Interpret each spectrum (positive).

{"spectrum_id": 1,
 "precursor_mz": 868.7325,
 "peaks": {"261.221": [13, "C18H29O+"], "571.471": [48, "C37H63O4+"], "572.465": [21, "C36H62NO4+"], "573.486": [100, "C37H65O4+"], "574.484": [35, "C36H64NO4+"], "597.489": [58, "C39H65O4+"], "598.474": 13, "598.503": [18, "C35H68NO6+"], "851.729": 12, "868.742": [33, "precursor"]}}
Ion formula C55H98NO6+; adduct and structure open. Likely class: Glycerolipids. This scan alone may not settle the call. Confidence 0.98. Observed at 456 s. Energy setting: 20.

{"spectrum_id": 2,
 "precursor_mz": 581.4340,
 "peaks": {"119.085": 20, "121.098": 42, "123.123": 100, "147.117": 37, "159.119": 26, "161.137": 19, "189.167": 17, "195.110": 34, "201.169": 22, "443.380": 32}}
Tentative composition C41H57O2+. This scan alone may not settle the call. Some main peaks are unassigned, so the spectrum may be mixed. Observed at 459 s. Energy setting: 20.

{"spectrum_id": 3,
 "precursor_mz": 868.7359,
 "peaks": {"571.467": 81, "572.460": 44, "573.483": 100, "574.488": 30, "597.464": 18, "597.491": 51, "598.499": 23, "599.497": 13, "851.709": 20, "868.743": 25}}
Ion formula C55H98NO6+; adduct and structure open. This scan alone may not settle the call. Observed at 456 s. Energy setting: 20.

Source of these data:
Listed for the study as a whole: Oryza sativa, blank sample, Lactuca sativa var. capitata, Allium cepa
Acquired on: Waters Xevo G2 Q-Tof
Run details: growth med: soil (promix and vermiculite); tissue: leaf, stem; organism: Lactuca sativa var. crispa
Title: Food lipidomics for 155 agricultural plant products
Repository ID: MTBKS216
